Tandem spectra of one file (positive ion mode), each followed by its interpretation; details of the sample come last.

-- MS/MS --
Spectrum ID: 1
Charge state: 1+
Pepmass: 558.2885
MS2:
244.1292: 10000 C10H18N3O4+
185.1649: 7188 C10H21N2O+
213.1598: 6821 C11H21N2O2+
70.0658: 6685 C4H8N+
86.0970: 4561 C5H12N+
133.0609: 4399 C4H9N2O3+
72.0814: 4036 C4H10N+
228.1343: 3586 C10H18N3O3+
248.0877: 2539 C8H14N3O6+
60.0451: 1904 C2H6NO+
211.1078: 1873 C10H15N2O3+
215.1027: 1796 C9H15N2O4+
155.0815: 1694 C7H11N2O2+
331.1611: 1399
200.1394: 1343 C9H18N3O2+
185.0921: 1153 C8H13N2O3+
251.0679: 1127
157.0972: 1036 C7H13N2O2+
231.0612: 814 C8H11N2O6+
187.1078: 760 C8H15N2O3+
245.1326: 565
315.1661: 540
Call: Tentative composition C23H40N7O9+. This spectrum alone may not be enough to confirm it. Estimated probability 0.71. It comes off at 293 s.

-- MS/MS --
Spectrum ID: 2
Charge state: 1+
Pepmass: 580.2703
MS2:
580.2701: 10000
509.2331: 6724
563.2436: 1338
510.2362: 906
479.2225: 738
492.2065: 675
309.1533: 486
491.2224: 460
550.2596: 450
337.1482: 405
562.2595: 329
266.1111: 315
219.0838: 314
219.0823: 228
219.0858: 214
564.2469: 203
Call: Tentative formulas, best first: C28H42N3O8S+ 0.10. It comes off at 291 s.

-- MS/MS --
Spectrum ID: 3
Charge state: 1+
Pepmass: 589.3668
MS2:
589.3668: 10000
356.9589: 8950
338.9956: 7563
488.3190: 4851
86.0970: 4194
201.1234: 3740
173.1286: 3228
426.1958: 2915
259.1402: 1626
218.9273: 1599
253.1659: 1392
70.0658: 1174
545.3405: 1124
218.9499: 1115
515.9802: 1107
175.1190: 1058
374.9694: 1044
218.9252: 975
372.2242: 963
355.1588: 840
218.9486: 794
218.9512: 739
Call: Low-mass fragments fit 86.0970 C5H12N+, 70.0658 C4H8N+. Often a marker: 86.0970 (leucine or isoleucine immonium); isomers are possible. It comes off at 309 s.

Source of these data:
Source: Vipera
Instrument: Q Exactive HF
Preparation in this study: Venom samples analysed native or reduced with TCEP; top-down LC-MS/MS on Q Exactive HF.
This injection: material: venom; treatment: reduced with TCEP
Title: Top-down venomics of 12 turkish viper species
Accession: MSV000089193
